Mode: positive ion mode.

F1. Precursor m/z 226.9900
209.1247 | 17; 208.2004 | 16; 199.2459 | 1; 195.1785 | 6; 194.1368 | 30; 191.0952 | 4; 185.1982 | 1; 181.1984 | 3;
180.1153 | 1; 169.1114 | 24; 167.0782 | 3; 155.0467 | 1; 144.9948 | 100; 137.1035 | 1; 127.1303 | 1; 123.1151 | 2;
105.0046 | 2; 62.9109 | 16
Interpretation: Likely inorganic or metal-containing ion. A better scan would help confirm this. Confidence 0.70. Retention 162 s.

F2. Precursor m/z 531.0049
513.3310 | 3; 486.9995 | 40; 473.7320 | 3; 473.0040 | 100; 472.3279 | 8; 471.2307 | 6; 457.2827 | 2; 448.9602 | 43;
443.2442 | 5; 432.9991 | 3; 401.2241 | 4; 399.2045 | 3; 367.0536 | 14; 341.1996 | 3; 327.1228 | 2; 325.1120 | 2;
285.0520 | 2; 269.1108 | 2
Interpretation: Likely inorganic or metal-containing ion. A better scan would help confirm this. Confidence 0.55. Retention 164 s.

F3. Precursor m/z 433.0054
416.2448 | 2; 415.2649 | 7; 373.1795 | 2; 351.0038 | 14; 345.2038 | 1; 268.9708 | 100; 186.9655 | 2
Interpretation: Probably not a sample metabolite as such: salt cluster ion, C10H15O10Na6+. A better scan would help confirm this. Confidence 0.85. Retention 167 s.

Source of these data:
Mass spectrometer: LTQ Velos ETD
Method: LC-MS/MS lipidomics positive mode
Run type: pooled QC
Dataset: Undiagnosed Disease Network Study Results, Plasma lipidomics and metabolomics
Tags: metabolomics, lipidomics, rare disease, undiagnosed diseases, plasma
